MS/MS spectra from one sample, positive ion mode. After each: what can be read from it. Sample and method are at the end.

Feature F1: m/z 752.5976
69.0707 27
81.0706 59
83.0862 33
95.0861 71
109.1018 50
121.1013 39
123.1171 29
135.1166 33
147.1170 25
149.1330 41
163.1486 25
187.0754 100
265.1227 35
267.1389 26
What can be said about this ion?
C51H78NO3+; most likely C51H74O3 as [M+NH4]+. No structure assigned. (p = 0.77). tR 1383 s.
Assigned peaks: 267.1389: C18H19O2+ | 265.1227: C18H17O2+ | 187.0754: C12H11O2+ | 163.1486: C12H19+ | 149.1330: C11H17+ | 147.1170: C11H15+ | 135.1166: C10H15+ | 123.1171: C9H15+ | 121.1013: C9H13+ | 109.1018: C8H13+ | 95.0861: C7H11+ | 83.0862: C6H11+ | 81.0706: C6H9+ | 69.0707: C5H9+

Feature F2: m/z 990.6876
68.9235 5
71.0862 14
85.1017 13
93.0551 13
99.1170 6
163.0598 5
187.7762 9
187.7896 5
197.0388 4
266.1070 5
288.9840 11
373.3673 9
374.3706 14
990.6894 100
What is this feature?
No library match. No confident formula. Low-mass fragments fit 99.1170 C7H15+, 93.0551 C3H9O3+, 85.1017 C6H13+, 71.0862 C5H11+. tR 1377 s.

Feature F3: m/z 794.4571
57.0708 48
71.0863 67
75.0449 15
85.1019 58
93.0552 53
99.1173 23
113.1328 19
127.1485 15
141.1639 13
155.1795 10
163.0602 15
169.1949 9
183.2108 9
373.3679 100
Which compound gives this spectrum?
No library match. No confident formula. Low-mass fragments fit 127.1485 C9H19+, 113.1328 C8H17+, 99.1173 C7H15+, 93.0552 C3H9O3+, 85.1019 C6H13+, 75.0449 C3H7O2+, 71.0863 C5H11+. tR 1402 s.

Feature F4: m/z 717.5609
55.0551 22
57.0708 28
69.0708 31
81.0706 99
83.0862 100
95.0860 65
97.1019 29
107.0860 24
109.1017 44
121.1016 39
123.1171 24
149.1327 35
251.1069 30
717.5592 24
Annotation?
C51H73O2+; most likely C51H72O2 as [M+H]+. No structure assigned. Class: Prenol lipids. (p = 0.81). tR 1381 s.
Assigned peaks: 717.5592: C51H73O2+ (precursor) | 251.1069: C17H15O2+ | 149.1327: C11H17+ | 123.1171: C9H15+ | 121.1016: C9H13+ | 109.1017: C8H13+ | 107.0860: C8H11+ | 97.1019: C7H13+ | 95.0860: C7H11+ | 83.0862: C6H11+ | 81.0706: C6H9+ | 69.0708: C5H9+ | 57.0708: C4H9+ | 55.0551: C4H7+
Possible structures for C51H72O2 [M+H]+ (probability): MK-8, CC(C)=CCCC(C)=CCCC(C)=CCCC(C)=CCCC(C)=CCCC(C)=CCCC(C)=CCCC(C)=CCC1=C(C)C(=O)c2ccccc2C1=O 0.10 | CCC(C)=CCCC(C)=CCCC(C)=CCCC(C)=CCCC(C)=CCCC(C)=CCCC(C)=CCCC(C)=CCC1=CC(=O)c2ccccc2C1=O 0.10 | something else 0.80

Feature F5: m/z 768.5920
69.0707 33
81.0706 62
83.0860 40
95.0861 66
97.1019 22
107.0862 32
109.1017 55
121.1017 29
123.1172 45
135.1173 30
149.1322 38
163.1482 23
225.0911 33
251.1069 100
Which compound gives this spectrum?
C51H78NO4+; most likely C51H74O4 as [M+NH4]+. No structure assigned. (p = 0.75). tR 1371 s.
Assigned peaks: 251.1069: C17H15O2+ | 163.1482: C12H19+ | 149.1322: C11H17+ | 135.1173: C10H15+ | 123.1172: C9H15+ | 121.1017: C9H13+ | 109.1017: C8H13+ | 107.0862: C8H11+ | 97.1019: C7H13+ | 95.0861: C7H11+ | 83.0860: C6H11+ | 81.0706: C6H9+ | 69.0707: C5H9+

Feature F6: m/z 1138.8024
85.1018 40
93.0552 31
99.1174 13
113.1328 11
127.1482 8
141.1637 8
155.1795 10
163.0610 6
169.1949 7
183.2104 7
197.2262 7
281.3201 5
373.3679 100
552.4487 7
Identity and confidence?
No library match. No confident formula. Low-mass fragments fit 163.0610 C6H11O5+, 113.1328 C8H17+, 99.1174 C7H15+, 93.0552 C3H9O3+, 85.1018 C6H13+. tR 1401 s.

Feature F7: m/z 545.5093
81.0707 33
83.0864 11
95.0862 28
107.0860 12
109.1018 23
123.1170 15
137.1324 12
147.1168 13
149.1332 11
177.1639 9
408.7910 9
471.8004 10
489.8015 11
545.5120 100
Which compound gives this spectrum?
Tentative composition C40H65+. (p = 0.74). tR 1392 s.
Assigned peaks: 545.5120: C40H65+ (precursor) | 177.1639: C13H21+ | 149.1332: C11H17+ | 147.1168: C11H15+ | 137.1324: C10H17+ | 123.1170: C9H15+ | 109.1018: C8H13+ | 107.0860: C8H11+ | 95.0862: C7H11+ | 83.0864: C6H11+ | 81.0707: C6H9+

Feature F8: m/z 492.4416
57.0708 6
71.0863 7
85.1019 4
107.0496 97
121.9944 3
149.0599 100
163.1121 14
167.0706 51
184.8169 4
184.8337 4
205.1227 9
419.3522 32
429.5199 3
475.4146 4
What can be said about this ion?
[M+NH4]+ of C31H54O3; a weak lead is octadecyl 3-(3-tert-butyl-4-hydroxyphenyl)propanoate, CCCCCCCCCCCCCCCCCCOC(=O)CCc1ccc(O)c(C(C)(C)C)c1 or something close to it. Class: Fatty Acyls. (p = 0.52). tR 1403 s.
Assigned peaks: 205.1227: C13H17O2+ | 167.0706: C9H11O3+ | 163.1121: C11H15O+ | 149.0599: C9H9O2+ | 107.0496: C7H7O+ | 71.0863: C5H11+ | 57.0708: C4H9+
Possible structures for C31H54O3 [M+NH4]+ (probability): octadecyl 3-(3-tert-butyl-4-hydroxyphenyl)propanoate, CCCCCCCCCCCCCCCCCCOC(=O)CCc1ccc(O)c(C(C)(C)C)c1 0.41 | tetradecyl 3-(3,5-ditert-butyl-4-hydroxyphenyl)propanoate, CCCCCCCCCCCCCCOC(=O)CCc1cc(C(C)(C)C)c(O)c(C(C)(C)C)c1 0.04 | something else 0.55

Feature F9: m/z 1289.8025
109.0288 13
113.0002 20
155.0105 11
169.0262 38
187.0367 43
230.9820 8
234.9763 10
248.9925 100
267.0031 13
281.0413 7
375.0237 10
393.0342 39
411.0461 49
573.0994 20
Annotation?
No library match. No confident formula. Low-mass fragments fit 109.0288 C6H5O2+. tR 1374 s.

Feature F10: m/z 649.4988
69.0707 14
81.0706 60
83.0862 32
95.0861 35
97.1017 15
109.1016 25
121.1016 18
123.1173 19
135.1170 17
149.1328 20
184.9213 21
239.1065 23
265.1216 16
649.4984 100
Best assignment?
[M+H]+ of C46H64O2; a weak lead is menaquinone-7, CC(C)=CCCC(C)=CCCC(C)=CCCC(C)=CCCC(C)=CCCC(C)=CCCC(C)=CCC1=C(C)C(=O)c2ccccc2C1=O or something close to it. (p = 0.51). tR 1401 s.
Assigned peaks: 649.4984: C46H65O2+ (precursor) | 149.1328: C11H17+ | 135.1170: C10H15+ | 123.1173: C9H15+ | 121.1016: C9H13+ | 109.1016: C8H13+ | 97.1017: C7H13+ | 95.0861: C7H11+ | 83.0862: C6H11+ | 81.0706: C6H9+ | 69.0707: C5H9+
Possible structures for C46H64O2 [M+H]+ (probability): menaquinone-7, CC(C)=CCCC(C)=CCCC(C)=CCCC(C)=CCCC(C)=CCCC(C)=CCCC(C)=CCC1=C(C)C(=O)c2ccccc2C1=O 0.21 | CC=C(CCC=C(C)CCC=C(C)CCC=C(C)CCC=C(C)CCC=C(C)CCC=C(C)C)CC1=C(C)C(=O)c2ccccc2C1=O 0.05 | CC(C)=CCCC(C)=CCCC(C)=CCCC(C)=CC(CC=C(C)CCC=C(C)CCC=C(C)C)C1=C(C)C(=O)c2ccccc2C1=O 0.05 | something else 0.69

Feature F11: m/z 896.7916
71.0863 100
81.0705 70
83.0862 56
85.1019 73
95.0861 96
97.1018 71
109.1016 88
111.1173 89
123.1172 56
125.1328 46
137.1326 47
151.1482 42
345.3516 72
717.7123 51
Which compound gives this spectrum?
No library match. No confident formula. Low-mass fragments fit 125.1328 C9H17+, 123.1172 C9H15+, 111.1173 C8H15+, 109.1016 C8H13+, 97.1018 C7H13+, 95.0861 C7H11+, 85.1019 C6H13+, 83.0862 C6H11+, 81.0705 C6H9+, 71.0863 C5H11+. tR 1373 s.

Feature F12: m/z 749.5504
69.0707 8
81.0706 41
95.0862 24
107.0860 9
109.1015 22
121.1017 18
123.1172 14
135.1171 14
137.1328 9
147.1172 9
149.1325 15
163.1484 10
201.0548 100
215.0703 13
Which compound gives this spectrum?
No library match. Candidate ion formulas, none certain: C43H77N2O6S+ (95% of fragment height). Low-mass fragments fit 163.1484 C12H19+, 147.1172 C11H15+, 137.1328 C10H17+, 135.1171 C10H15+, 123.1172 C9H15+, 121.1017 C9H13+, 109.1015 C8H13+, 107.0860 C8H11+, 95.0862 C7H11+, 81.0706 C6H9+, 69.0707 C5H9+. tR 1383 s.

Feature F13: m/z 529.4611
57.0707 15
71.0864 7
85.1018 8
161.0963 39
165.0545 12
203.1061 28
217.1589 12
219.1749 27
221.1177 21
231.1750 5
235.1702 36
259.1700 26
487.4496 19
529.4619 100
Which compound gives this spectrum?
Tentative composition C35H61O3+. (p = 0.61). tR 1375 s.
Assigned peaks: 529.4619: C35H61O3+ (precursor) | 259.1700: C17H23O2+ | 235.1702: C15H23O2+ | 231.1750: C16H23O+ | 221.1177: C13H17O3+ | 219.1749: C15H23O+ | 217.1589: C15H21O+ | 165.0545: C9H9O3+ | 161.0963: C11H13O+ | 85.1018: C6H13+ | 71.0864: C5H11+ | 57.0707: C4H9+
Possible structures for C35H62O4 [M+H-H2O]+ (probability): CCCCCCCCCCCCCCCCCCOC(=O)CC(O)c1cc(C(C)(C)C)c(O)c(C(C)(C)C)c1 0.30 | something else 0.70

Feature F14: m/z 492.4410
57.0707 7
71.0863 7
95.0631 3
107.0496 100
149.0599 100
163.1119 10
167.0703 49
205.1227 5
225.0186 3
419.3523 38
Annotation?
[M+NH4]+ of C31H54O3; a weak lead is octadecyl 3-(3-tert-butyl-4-hydroxyphenyl)propanoate, CCCCCCCCCCCCCCCCCCOC(=O)CCc1ccc(O)c(C(C)(C)C)c1 or something close to it. Class: Fatty Acyls. (p = 0.52). tR 1379 s.
Assigned peaks: 205.1227: C13H17O2+ | 167.0703: C9H11O3+ | 163.1119: C11H15O+ | 149.0599: C9H9O2+ | 107.0496: C7H7O+ | 71.0863: C5H11+ | 57.0707: C4H9+
Possible structures for C31H54O3 [M+NH4]+ (probability): octadecyl 3-(3-tert-butyl-4-hydroxyphenyl)propanoate, CCCCCCCCCCCCCCCCCCOC(=O)CCc1ccc(O)c(C(C)(C)C)c1 0.41 | tetradecyl 3-(3,5-ditert-butyl-4-hydroxyphenyl)propanoate, CCCCCCCCCCCCCCOC(=O)CCc1cc(C(C)(C)C)c(O)c(C(C)(C)C)c1 0.04 | something else 0.55

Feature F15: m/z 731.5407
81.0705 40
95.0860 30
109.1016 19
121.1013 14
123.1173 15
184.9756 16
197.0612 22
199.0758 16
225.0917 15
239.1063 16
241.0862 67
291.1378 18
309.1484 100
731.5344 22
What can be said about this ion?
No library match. No confident formula. Low-mass fragments fit 123.1173 C9H15+, 121.1013 C9H13+, 109.1016 C8H13+, 95.0860 C7H11+, 81.0705 C6H9+. tR 1401 s.

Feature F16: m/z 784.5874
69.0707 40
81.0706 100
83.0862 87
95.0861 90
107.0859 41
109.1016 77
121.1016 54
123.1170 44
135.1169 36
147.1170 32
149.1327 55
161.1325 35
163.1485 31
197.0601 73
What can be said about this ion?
Tentative composition C51H78NO5+. (p = 0.58). tR 1411 s.
Assigned peaks: 197.0601: C13H9O2+ | 163.1485: C12H19+ | 161.1325: C12H17+ | 149.1327: C11H17+ | 147.1170: C11H15+ | 135.1169: C10H15+ | 123.1170: C9H15+ | 121.1016: C9H13+ | 109.1016: C8H13+ | 107.0859: C8H11+ | 95.0861: C7H11+ | 83.0862: C6H11+ | 81.0706: C6H9+ | 69.0707: C5H9+

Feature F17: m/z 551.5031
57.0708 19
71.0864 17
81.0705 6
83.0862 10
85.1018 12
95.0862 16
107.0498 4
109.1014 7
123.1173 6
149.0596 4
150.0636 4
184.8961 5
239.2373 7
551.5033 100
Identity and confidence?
Tentative composition C35H67O4+. tR 1408 s.
Assigned peaks: 551.5033: C35H67O4+ (precursor) | 239.2373: C16H31O+ | 149.0596: C9H9O2+ | 123.1173: C9H15+ | 109.1014: C8H13+ | 107.0498: C7H7O+ | 95.0862: C7H11+ | 85.1018: C6H13+ | 83.0862: C6H11+ | 81.0705: C6H9+ | 71.0864: C5H11+ | 57.0708: C4H9+

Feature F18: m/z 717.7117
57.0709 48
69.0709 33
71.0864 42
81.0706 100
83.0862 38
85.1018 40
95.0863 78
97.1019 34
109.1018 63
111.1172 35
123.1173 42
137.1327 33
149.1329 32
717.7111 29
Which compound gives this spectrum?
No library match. Candidate ion formulas, none certain: C48H93O3+ (76% of fragment height). Top candidate: [M+H]+ of C48H92O3. Assuming C48H93O3+: assigned ions: 149.1329 C11H17+, 137.1327 C10H17+, 123.1173 C9H15+, 111.1172 C8H15+, 109.1018 C8H13+, 97.1019 C7H13+, 95.0863 C7H11+, 85.1018 C6H13+, 83.0862 C6H11+, 81.0706 C6H9+, 71.0864 C5H11+, 69.0709 C5H9+, 57.0709 C4H9+. tR 1362 s.

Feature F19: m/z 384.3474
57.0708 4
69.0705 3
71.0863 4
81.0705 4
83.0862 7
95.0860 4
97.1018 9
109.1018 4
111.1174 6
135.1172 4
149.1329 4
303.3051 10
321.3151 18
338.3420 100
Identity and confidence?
The ion is C23H46NO3+. tR 1392 s.

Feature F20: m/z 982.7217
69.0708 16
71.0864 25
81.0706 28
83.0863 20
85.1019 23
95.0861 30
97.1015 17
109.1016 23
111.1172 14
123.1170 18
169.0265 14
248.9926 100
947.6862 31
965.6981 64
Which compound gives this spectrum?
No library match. No confident formula. Mass differences fit NH3 to 965.6981, H2O + NH3 to 947.6862. Low-mass fragments fit 123.1170 C9H15+, 111.1172 C8H15+, 109.1016 C8H13+, 97.1015 C7H13+, 95.0861 C7H11+, 85.1019 C6H13+, 83.0863 C6H11+, 81.0706 C6H9+. tR 1367 s.

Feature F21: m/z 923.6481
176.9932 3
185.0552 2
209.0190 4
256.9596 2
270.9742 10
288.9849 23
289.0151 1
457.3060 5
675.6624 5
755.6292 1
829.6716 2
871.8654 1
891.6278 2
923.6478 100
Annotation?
The ion is C47H98NaO11P2+. tR 1379 s.

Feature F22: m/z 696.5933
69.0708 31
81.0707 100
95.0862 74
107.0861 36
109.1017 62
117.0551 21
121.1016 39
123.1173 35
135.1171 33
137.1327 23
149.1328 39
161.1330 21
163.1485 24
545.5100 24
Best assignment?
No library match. Candidate ion formulas, none certain: C45H78NO4+ (91% of fragment height). Top candidate: [M+NH4]+ of C45H74O4. Assuming C45H78NO4+: main product ions: 545.5100 C40H65+, 163.1485 C12H19+, 161.1330 C12H17+, 149.1328 C11H17+, 137.1327 C10H17+, 135.1171 C10H15+, 123.1173 C9H15+, 121.1016 C9H13+, 117.0551 C5H9O3+, 109.1017 C8H13+, 107.0861 C8H11+, 95.0862 C7H11+, 81.0707 C6H9+, 69.0708 C5H9+. tR 1393 s.

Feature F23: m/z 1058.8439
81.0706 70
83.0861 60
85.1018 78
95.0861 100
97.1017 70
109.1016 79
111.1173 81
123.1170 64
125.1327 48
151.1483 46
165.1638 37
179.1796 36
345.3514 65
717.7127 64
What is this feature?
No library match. No confident formula. Low-mass fragments fit 125.1327 C9H17+, 123.1170 C9H15+, 111.1173 C8H15+, 109.1016 C8H13+, 97.1017 C7H13+, 95.0861 C7H11+, 85.1018 C6H13+, 83.0861 C6H11+, 81.0706 C6H9+. tR 1373 s.

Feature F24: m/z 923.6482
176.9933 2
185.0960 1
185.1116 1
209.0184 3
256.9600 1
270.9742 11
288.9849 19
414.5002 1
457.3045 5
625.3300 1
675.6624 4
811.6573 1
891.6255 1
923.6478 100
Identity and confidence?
The ion is C47H98NaO11P2+. tR 1406 s.

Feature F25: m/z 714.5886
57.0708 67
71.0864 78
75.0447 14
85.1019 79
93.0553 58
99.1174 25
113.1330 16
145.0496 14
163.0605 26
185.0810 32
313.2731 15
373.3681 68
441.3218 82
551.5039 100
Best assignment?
The ion is C41H80NO8+. Class: Glycerolipids. (p = 0.97). tR 1399 s.
Assigned peaks: 185.0810: C9H13O4+ | 163.0605: C6H11O5+ | 145.0496: C6H9O4+ | 113.1330: C8H17+ | 99.1174: C7H15+ | 93.0553: C3H9O3+ | 85.1019: C6H13+ | 75.0447: C3H7O2+ | 71.0864: C5H11+ | 57.0708: C4H9+

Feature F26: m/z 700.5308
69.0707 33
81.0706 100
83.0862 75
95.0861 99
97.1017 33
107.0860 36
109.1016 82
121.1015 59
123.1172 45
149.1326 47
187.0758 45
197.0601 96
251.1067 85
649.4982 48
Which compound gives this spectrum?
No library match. No confident formula. Low-mass fragments fit 123.1172 C9H15+, 121.1015 C9H13+, 109.1016 C8H13+, 107.0860 C8H11+, 97.1017 C7H13+, 95.0861 C7H11+, 83.0862 C6H11+, 81.0706 C6H9+. tR 1397 s.

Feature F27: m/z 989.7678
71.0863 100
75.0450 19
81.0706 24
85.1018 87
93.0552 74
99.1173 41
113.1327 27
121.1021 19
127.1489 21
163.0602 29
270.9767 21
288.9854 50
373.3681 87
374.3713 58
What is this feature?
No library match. No confident formula. Low-mass fragments fit 127.1489 C9H19+, 121.1021 C9H13+, 113.1327 C8H17+, 99.1173 C7H15+, 93.0552 C3H9O3+, 85.1018 C6H13+, 81.0706 C6H9+, 71.0863 C5H11+. tR 1374 s.

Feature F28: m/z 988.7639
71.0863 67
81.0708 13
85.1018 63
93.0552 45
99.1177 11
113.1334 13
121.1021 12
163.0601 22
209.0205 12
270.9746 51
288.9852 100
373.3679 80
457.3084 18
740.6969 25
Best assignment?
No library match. No confident formula. Low-mass fragments fit 121.1021 C9H13+, 113.1334 C8H17+, 99.1177 C7H15+, 93.0552 C3H9O3+, 85.1018 C6H13+, 71.0863 C5H11+. tR 1365 s.

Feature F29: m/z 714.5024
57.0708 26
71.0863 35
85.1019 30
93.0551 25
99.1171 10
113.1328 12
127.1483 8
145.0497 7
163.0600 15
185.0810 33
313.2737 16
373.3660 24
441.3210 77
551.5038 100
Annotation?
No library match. No confident formula. Low-mass fragments fit 127.1483 C9H19+, 113.1328 C8H17+, 99.1171 C7H15+, 93.0551 C3H9O3+, 85.1019 C6H13+, 71.0863 C5H11+. tR 1396 s.

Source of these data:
Species: Halapricum desulfurican
Instrument: Q Exactive
Strain: HSR12-1
Material: archaeal cells, intact polar lipids
Project: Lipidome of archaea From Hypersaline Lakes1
